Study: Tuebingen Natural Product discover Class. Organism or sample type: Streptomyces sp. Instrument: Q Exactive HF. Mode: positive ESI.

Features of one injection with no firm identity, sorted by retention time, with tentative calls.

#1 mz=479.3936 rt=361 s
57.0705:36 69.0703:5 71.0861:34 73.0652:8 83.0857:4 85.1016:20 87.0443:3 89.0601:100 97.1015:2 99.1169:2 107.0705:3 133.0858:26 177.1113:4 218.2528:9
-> [M+H]+ of C26H54O7; a weak lead is 3,6,9,12,15,18-Hexaoxadotriacontan-1-ol, CCCCCCCCCCCCCCOCCOCCOCCOCCOCCOCCO or something close to it. Likely class: Organooxygen compounds. (p = 0.67).
Assigned peaks: 85.1016 C6H13+ | 83.0857 C6H11+ | 73.0652 C4H9O+ | 71.0861 C5H11+ | 69.0703 C5H9+ | 57.0705 C4H9+
Possible structures for C26H54O7 [M+H]+ (probability): 3,6,9,12,15,18-Hexaoxadotriacontan-1-ol, CCCCCCCCCCCCCCOCCOCCOCCOCCOCCOCCO, p=67% | not listed, p=33%

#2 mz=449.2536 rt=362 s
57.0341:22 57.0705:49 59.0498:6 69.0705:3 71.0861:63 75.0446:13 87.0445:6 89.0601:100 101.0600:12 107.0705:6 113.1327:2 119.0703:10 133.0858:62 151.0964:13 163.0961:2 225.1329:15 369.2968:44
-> [M+Na]+ of C20H42O7S; a weak lead is 2-[2-(2-tetradecoxyethoxy)ethoxy]ethyl hydrogen sulfate, CCCCCCCCCCCCCCOCCOCCOCCOS(=O)(=O)O or something close to it. This ion alone may not settle the call. (p = 0.70).
Assigned peaks: 369.2968 C20H42NaO4+ (loss of SO3) | 225.1329 C9H21O6+ | 151.0964 C6H15O4+ | 133.0858 C6H13O3+ | 119.0703 C5H11O3+ | 107.0705 C4H11O3+ | 101.0600 C5H9O2+ | 89.0601 C4H9O2+ | 87.0445 C4H7O2+ | 75.0446 C3H7O2+ | 71.0861 C5H11+ | 59.0498 C3H7O+ | 57.0705 C4H9+ | 57.0341 C3H5O+

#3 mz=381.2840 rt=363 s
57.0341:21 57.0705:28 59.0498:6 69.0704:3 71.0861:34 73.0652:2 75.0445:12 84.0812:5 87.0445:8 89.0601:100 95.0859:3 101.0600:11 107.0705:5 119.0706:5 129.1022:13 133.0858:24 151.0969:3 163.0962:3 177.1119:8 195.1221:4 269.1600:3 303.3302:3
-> By mass alone: 133.0858 C6H13O3+, 129.1022 C6H13N2O+, 119.0706 C5H11O3+, 101.0600 C5H9O2+, 89.0601 C4H9O2+, 87.0445 C4H7O2+, 75.0445 C3H7O2+. Commonly read as 133.0858 (polyethylene glycol unit), 89.0601 (polyethylene glycol unit), though other structures fit. No confident formula. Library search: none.

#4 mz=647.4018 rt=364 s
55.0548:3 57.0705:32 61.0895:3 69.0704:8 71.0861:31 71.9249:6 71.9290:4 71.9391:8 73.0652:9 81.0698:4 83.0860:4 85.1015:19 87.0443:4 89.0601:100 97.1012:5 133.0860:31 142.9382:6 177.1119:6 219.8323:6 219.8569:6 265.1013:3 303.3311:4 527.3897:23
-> By mass alone: 133.0860 C6H13O3+, 89.0601 C4H9O2+, 85.1015 C6H13+, 73.0652 C4H9O+, 69.0704 C5H9+. Commonly read as 133.0860 (polyethylene glycol unit), 89.0601 (polyethylene glycol unit), though other structures fit. No confident formula. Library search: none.

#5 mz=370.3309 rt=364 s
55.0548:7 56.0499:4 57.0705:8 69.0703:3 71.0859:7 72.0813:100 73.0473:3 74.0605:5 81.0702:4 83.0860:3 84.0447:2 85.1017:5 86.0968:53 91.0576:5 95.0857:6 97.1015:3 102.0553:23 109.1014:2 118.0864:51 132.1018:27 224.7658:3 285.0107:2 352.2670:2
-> [M+H]+ of C22H43NO3; a weak lead is 2-(heptadecanoylamino)pentanoic acid, CCCCCCCCCCCCCCCCC(=O)NC(CCC)C(=O)O or something close to it. (p = 0.52).
Assigned peaks: 132.1018 C6H14NO2+ | 118.0864 C5H12NO2+ | 102.0553 C4H8NO2+ | 95.0857 C7H11+ | 86.0968 C5H12N+ | 85.1017 C6H13+ | 81.0702 C6H9+ | 74.0605 C3H8NO+ | 72.0813 C4H10N+ | 71.0859 C5H11+ | 57.0705 C4H9+ | 55.0548 C4H7+
Possible structures for C22H43NO3 [M+H]+ (probability): 2-(heptadecanoylamino)pentanoic acid, CCCCCCCCCCCCCCCCC(=O)NC(CCC)C(=O)O, p=43% | not listed, p=57%

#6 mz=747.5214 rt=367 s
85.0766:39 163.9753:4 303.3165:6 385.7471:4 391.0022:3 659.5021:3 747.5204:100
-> Tentative composition C38H76NaO12+. This ion alone may not settle the call.

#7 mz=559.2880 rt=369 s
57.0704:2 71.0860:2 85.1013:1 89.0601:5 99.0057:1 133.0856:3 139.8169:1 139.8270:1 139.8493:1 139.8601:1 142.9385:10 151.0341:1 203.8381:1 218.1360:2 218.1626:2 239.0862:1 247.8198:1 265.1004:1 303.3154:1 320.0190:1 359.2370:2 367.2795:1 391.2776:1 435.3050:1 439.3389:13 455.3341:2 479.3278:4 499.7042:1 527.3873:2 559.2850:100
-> By mass alone: 133.0856 C6H13O3+, 89.0601 C4H9O2+, 85.1013 C6H13+, 71.0860 C5H11+. Commonly read as 133.0856 (polyethylene glycol unit), 89.0601 (polyethylene glycol unit), though other structures fit. No confident formula. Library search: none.

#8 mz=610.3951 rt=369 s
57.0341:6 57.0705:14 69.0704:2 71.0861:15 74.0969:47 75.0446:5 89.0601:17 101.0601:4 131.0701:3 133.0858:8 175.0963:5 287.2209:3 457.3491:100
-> By mass alone: 133.0858 C6H13O3+, 89.0601 C4H9O2+, 74.0969 C4H12N+. Commonly read as 89.0601 (polyethylene glycol unit), though other structures fit. No confident formula. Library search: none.

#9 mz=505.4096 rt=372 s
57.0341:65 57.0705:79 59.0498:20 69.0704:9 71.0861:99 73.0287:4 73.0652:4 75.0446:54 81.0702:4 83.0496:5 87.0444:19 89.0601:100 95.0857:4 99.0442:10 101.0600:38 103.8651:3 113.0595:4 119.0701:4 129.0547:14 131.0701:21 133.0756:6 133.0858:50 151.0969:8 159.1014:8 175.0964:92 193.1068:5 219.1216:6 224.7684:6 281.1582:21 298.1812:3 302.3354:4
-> C28H57O7+; most likely C28H56O7 as [M+H]+. No structure assigned. (p = 0.70).
Assigned peaks: 193.1068 C8H17O5+ | 175.0964 C8H15O4+ | 159.1014 C8H15O3+ | 151.0969 C6H15O4+ | 131.0701 C6H11O3+ | 129.0547 C6H9O3+ | 113.0595 C6H9O2+ | 101.0600 C5H9O2+ | 99.0442 C5H7O2+ | 87.0444 C4H7O2+ | 83.0496 C5H7O+ | 75.0446 C3H7O2+ | 73.0652 C4H9O+ | 71.0861 C5H11+ | 69.0704 C5H9+ | 59.0498 C3H7O+ | 57.0705 C4H9+ | 57.0341 C3H5O+

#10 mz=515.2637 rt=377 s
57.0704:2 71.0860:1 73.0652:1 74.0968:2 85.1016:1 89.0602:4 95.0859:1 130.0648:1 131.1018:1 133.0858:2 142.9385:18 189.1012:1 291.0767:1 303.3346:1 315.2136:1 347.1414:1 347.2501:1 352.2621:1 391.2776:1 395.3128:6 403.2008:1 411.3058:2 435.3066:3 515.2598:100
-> Mass differences fit SO3 to 435.3066. By mass alone: 133.0858 C6H13O3+, 89.0602 C4H9O2+, 85.1016 C6H13+, 74.0968 C4H12N+, 71.0860 C5H11+. Commonly read as 89.0602 (polyethylene glycol unit), though other structures fit. No confident formula. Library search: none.

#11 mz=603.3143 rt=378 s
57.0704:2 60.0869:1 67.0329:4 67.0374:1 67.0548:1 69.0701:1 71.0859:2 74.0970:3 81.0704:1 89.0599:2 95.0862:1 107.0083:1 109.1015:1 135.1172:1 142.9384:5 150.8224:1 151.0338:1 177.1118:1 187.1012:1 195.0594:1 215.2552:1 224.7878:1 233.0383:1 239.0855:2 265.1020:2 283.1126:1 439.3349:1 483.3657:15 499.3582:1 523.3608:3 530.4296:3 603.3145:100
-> By mass alone: 135.1172 C10H15+, 89.0599 C4H9O2+, 71.0859 C5H11+. No confident formula. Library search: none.

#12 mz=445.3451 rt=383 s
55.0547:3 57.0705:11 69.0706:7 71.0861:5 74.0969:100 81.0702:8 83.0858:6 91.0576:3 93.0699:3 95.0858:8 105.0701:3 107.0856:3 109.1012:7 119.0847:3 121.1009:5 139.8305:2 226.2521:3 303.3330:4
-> By mass alone: 109.1012 C8H13+, 95.0858 C7H11+, 83.0858 C6H11+, 81.0702 C6H9+, 74.0969 C4H12N+. Candidate ion formulas, none certain: C24H49N2O3S+, score 0.28. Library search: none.

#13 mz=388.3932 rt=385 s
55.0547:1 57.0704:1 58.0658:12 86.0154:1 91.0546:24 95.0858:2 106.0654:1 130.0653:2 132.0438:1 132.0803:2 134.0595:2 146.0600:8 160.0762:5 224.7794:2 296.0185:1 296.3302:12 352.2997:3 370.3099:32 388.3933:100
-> Composition C27H50N+; not identified further.

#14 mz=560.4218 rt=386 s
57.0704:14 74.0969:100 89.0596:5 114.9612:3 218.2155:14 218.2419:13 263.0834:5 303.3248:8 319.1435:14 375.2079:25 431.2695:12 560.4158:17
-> By mass alone: 74.0969 C4H12N+, 57.0704 C4H9+. No confident formula. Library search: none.

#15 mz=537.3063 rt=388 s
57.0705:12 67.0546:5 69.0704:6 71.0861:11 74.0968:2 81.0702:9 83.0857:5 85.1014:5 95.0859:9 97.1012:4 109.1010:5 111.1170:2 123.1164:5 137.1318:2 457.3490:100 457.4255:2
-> Tentative composition C24H50NaO9S+. The call may need more than this one scan. (p = 0.69).
Assigned peaks: 457.3490 C24H50NaO6+ (loss of SO3) | 123.1164 C9H15+ | 109.1010 C8H13+ | 97.1012 C7H13+ | 95.0859 C7H11+ | 85.1014 C6H13+ | 83.0857 C6H11+ | 81.0702 C6H9+ | 71.0861 C5H11+ | 69.0704 C5H9+ | 67.0546 C5H7+ | 57.0705 C4H9+
Possible structures for C24H50O9S [M+Na]+ (probability): CCCCCCCCCCCCCCOCCOCCOCCOCCOCCOS(=O)(=O)O, p=44% | not listed, p=56%

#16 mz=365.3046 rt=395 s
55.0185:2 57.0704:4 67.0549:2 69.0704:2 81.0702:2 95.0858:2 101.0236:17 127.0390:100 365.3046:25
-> Tentative composition C23H41O3+. (p = 0.73).
Assigned peaks: 365.3046 C23H41O3+ (precursor) | 127.0390 C6H7O3+ | 101.0236 C4H5O3+
Possible structures for C23H40O3 [M+H]+ (probability): 4-hydroxy-6-(11-methylheptadecyl)-pyran-2-one, CCCCCCC(C)CCCCCCCCCCc1cc(O)cc(=O)o1, p=25% | 4-hydroxy-5-methyl-6-heptadecylpyran-2-one, CCCCCCCCCCCCCCCCCc1oc(=O)cc(O)c1C, p=7% | not listed, p=68%
